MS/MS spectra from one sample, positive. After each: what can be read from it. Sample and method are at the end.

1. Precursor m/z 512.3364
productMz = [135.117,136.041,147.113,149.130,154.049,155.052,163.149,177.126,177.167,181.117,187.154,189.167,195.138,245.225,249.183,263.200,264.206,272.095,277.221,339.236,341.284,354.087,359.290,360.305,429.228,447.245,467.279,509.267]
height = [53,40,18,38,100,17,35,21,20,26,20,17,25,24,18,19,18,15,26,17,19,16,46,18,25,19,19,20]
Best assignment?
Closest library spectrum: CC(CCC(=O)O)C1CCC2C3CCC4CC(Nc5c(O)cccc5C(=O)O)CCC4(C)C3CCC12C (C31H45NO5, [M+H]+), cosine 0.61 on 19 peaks; too weak to name it. Formula: undetermined. Mass differences fit C2H7N to 467.279. Small ions: 135.117 C10H15+. RT 7.9 min.

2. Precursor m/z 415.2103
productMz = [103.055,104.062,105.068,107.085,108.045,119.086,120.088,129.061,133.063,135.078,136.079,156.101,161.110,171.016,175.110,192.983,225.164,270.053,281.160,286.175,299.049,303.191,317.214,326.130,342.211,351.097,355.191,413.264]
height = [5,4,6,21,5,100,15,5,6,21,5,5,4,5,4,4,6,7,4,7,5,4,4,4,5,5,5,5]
ann = ["C8H7+","","","C8H11+","","C9H11+","","","C9H9O+","C9H11O+","","","","","C12H15O+","","C17H21+","","","","","","","","","","C22H27O4+",""]
What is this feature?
Ion formula C24H31O6+; adduct and structure open. A better scan would help confirm this. Confidence 0.96. RT 8.0 min.
Structure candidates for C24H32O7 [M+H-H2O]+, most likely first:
COCC(Cc1ccc(OC)c(OC)c1)C(COC)Cc1cc(OC)c2c(c1)OCO2 14%
none of these 86%

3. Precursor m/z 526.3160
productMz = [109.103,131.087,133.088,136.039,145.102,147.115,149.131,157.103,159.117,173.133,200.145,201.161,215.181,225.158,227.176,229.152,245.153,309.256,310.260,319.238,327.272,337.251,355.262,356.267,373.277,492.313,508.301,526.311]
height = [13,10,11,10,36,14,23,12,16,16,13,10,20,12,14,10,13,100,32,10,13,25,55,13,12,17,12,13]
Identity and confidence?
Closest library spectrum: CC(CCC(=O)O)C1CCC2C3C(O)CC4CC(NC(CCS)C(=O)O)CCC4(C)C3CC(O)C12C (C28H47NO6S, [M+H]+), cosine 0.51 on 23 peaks; too weak to name it. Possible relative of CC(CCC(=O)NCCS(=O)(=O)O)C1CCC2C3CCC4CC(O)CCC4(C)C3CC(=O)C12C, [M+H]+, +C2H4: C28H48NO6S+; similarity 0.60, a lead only. Formula: undetermined. Mass differences fit H2O to 508.301. Small ions: 173.133 C13H17+, 159.117 C12H15+. RT 8.2 min.

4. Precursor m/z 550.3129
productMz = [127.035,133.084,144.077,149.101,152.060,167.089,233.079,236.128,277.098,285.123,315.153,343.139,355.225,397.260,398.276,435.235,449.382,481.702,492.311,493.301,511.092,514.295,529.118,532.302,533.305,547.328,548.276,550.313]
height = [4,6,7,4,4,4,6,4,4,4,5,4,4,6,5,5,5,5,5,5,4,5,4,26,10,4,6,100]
ann = ["C4H8NaO3+","","C8H11NNa+","","","","","C13H18NO3+","","C19H18NaO+","C17H24NaO4+","","","","","","","","C31H42NO4+","","","","","C31H43NNaO5+","","","","C31H45NNaO6+ precursor"]
What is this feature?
Ion C31H45NNaO6+, likely [M+Na]+ of C31H45NO6; structure open. Likely class: Steroids and steroid derivatives. A better scan would help confirm this. Confidence 0.91. RT 8.7 min.
Structure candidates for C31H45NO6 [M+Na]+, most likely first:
CC(CCC(=O)Nc1ccc(O)c(C(=O)O)c1)C1CCC2C3CCC4CC(O)CCC4(C)C3CC(O)C12C (in silico) 13%
CC(CCC(=O)Nc1ccc(O)c(C(=O)O)c1)C1CCC2C3C(O)CC4CC(O)CCC4(C)C3CCC12C 4%
none of these 83%

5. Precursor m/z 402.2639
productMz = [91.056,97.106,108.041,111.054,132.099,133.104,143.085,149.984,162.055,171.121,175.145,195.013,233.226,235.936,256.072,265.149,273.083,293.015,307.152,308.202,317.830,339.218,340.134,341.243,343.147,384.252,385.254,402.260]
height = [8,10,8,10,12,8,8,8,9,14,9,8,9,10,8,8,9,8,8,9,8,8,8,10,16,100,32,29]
ann = ["","","","","","","C11H11+","","C9H8NO2+","","","","C17H29+","","","","","","","C21H26NO+","","","","C23H33O2+","","C24H34NO3+","","C24H36NO4+ precursor"]
What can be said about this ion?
Best ion formula, uncertain: C24H36NO4+. Confidence 0.55. RT 9.4 min.
Structure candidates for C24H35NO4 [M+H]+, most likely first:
Aspochalasin D, CC1=CC2C=C(C)C(C)C3C(CC(C)C)N=C(O)C23C(=O)C=CC(O)C(O)CC1 23%
none of these 77%

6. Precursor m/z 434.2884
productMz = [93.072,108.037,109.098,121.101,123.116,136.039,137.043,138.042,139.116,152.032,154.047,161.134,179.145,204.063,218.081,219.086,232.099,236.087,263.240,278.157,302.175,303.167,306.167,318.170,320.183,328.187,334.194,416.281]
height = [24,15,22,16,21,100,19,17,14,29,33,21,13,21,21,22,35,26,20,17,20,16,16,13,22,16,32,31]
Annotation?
Best ion formula, uncertain: C25H40NO5+. RT 9.7 min.

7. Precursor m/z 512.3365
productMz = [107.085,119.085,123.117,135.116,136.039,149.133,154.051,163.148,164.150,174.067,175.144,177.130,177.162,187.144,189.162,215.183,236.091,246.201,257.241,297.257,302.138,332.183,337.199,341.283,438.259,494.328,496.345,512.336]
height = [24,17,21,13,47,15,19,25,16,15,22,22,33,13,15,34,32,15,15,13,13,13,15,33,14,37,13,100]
ann = ["C8H11+","C9H11+","C9H15+","C10H15+","C7H6NO2+","","","C12H19+","","","","","C13H21+","","C14H21+","","C12H14NO4+","","","C22H33+","C17H20NO4+","C19H26NO4+","C19H29O5+","C24H37O+","C27H36NO4+","C31H44NO4+","","C31H46NO5+ precursor"]
Identity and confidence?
Best ion formula, uncertain: C31H46NO5+. A better scan would help confirm this. Confidence 0.89. RT 9.8 min.

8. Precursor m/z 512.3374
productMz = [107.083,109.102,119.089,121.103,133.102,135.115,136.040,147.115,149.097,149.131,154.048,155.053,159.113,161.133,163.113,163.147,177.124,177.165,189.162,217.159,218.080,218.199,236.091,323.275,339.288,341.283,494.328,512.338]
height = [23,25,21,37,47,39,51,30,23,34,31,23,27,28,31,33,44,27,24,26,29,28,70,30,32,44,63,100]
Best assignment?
Best ion formula, uncertain: C31H46NO5+. RT 9.8 min.

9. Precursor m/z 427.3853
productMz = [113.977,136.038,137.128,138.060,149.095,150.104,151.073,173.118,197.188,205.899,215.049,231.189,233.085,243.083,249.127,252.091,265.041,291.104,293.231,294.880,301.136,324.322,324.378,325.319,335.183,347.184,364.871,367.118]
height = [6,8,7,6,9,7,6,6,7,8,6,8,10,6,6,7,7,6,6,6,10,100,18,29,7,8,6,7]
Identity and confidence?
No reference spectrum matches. Formula candidates: C25H51N2O3+ (score 0.12, explains 40%). RT 10.0 min.

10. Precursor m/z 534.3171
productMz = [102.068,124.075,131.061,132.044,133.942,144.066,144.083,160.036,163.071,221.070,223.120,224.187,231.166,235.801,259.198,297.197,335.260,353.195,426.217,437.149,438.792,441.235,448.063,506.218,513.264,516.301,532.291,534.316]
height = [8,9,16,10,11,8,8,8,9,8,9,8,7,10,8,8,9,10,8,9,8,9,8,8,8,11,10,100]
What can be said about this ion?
Ion formula C31H45NNaO5+; adduct and structure open. Another ion of the same compound would help confirm this. RT 10.1 min.

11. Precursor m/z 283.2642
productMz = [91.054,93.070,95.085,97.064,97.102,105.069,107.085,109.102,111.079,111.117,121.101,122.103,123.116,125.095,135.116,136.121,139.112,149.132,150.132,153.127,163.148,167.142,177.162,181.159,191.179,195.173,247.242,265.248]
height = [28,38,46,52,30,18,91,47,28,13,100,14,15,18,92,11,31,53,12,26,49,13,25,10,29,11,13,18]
ann = ["C7H7+","C7H9+","C7H11+","C6H9O+","","C8H9+","C8H11+","C8H13+","C7H11O+","C8H15+","C9H13+","","C9H15+","C8H13O+","C10H15+","","C9H15O+","C11H17+","","C10H17O+","","C11H19O+","","C12H21O+","","C13H23O+","C18H31+",""]
Identity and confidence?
Best ion formula, uncertain: C18H35O2+. Another ion of the same compound would help confirm this. Confidence 0.77. RT 10.3 min.

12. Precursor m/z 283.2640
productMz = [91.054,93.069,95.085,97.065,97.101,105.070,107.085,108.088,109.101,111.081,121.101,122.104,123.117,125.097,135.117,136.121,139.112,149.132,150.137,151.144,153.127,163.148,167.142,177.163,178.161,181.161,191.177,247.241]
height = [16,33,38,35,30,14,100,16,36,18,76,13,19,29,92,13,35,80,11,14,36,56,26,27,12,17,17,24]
ann = ["C7H7+","C7H9+","C7H11+","C6H9O+","C7H13+","C8H9+","C8H11+","","C8H13+","C7H11O+","C9H13+","","C9H15+","","C10H15+","","C9H15O+","C11H17+","","","C10H17O+","","C11H19O+","","","","","C18H31+"]
What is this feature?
Best ion formula, uncertain: C18H35O2+. Another ion of the same compound would help confirm this. Confidence 0.60. RT 10.3 min.

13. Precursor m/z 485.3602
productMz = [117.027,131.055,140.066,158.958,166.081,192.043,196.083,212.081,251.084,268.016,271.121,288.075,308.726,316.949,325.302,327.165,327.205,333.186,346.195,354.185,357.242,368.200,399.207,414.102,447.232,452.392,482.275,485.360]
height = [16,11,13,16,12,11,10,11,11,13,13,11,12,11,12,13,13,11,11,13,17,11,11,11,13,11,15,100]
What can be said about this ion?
Best ion formula, uncertain: C31H49O4+. A better scan would help confirm this. Much of the strong signal is not assigned to this ion. RT 10.4 min.

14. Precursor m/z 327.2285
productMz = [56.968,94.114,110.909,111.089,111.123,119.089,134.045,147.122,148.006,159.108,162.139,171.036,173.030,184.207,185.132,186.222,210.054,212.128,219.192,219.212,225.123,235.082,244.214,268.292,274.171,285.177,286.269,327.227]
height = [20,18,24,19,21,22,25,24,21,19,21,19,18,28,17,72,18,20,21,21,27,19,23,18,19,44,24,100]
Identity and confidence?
Best ion formula, uncertain: C20H32NaO2+. A better scan would help confirm this. Much of the strong signal is not assigned to this ion. RT 10.4 min.

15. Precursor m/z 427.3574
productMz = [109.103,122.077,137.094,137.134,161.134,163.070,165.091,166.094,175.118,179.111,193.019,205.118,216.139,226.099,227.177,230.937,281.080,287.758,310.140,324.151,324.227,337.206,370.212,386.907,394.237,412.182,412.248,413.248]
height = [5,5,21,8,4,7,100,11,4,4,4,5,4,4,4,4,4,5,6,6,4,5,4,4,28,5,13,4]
ann = ["","","","","","","C10H13O2+","","","","","","","","C17H23+","","","","","","","","","","","","",""]
Annotation?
Ion C29H47O2+, likely [M+H]+ of C29H46O2; structure open. Confidence 0.75. RT 10.5 min.
Structure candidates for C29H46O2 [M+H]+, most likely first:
Cc1c(C)c2c(c(C)c1O)CCC(C)(CCCC(C)CC=CC(C)C=CCC(C)C)O2 8%
CC(C)=CCCC(C)=CCCC(C)CCCC1(C)CCc2c(C)c(O)c(C)c(C)c2O1 3%
none of these 89%

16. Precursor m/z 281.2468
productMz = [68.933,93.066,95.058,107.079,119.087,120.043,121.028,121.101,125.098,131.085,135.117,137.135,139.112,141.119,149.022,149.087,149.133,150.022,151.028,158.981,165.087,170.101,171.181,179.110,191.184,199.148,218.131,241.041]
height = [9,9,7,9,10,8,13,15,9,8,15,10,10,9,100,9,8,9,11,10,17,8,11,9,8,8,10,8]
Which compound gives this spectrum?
Best ion formula, uncertain: C18H33O2+. A better scan would help confirm this. Much of the strong signal is not assigned to this ion. RT 10.5 min.

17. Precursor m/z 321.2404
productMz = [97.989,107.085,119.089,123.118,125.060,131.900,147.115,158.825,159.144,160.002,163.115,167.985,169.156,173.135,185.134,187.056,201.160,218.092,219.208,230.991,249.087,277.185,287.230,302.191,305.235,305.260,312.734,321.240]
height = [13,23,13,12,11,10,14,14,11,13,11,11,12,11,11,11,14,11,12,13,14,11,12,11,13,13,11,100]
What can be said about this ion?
Ion formula C20H33O3+; adduct and structure open. A better scan would help confirm this. Much of the strong signal is not assigned to this ion. RT 10.6 min.

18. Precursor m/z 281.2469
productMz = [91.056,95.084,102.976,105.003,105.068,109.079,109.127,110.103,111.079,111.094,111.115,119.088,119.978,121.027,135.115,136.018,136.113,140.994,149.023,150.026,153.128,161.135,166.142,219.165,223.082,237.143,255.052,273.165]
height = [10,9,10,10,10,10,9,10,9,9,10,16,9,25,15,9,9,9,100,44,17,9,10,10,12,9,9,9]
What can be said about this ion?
Best ion formula, uncertain: C18H33O2+. Much of the strong signal is not assigned to this ion. RT 10.6 min.

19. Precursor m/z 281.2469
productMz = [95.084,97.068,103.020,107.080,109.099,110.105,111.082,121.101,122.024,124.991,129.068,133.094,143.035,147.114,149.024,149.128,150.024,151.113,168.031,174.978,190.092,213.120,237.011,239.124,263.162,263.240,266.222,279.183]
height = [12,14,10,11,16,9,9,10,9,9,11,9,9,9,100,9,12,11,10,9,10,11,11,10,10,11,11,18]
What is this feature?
Best ion formula, uncertain: C18H33O2+. Much of the strong signal is not assigned to this ion. RT 10.8 min.

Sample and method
The study covers: Homo sapiens, Rattus norvegicus
Acquired on: maXis
Preparation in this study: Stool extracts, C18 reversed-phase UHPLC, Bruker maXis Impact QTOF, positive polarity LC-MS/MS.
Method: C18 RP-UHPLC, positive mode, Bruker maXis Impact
Material: stool
Data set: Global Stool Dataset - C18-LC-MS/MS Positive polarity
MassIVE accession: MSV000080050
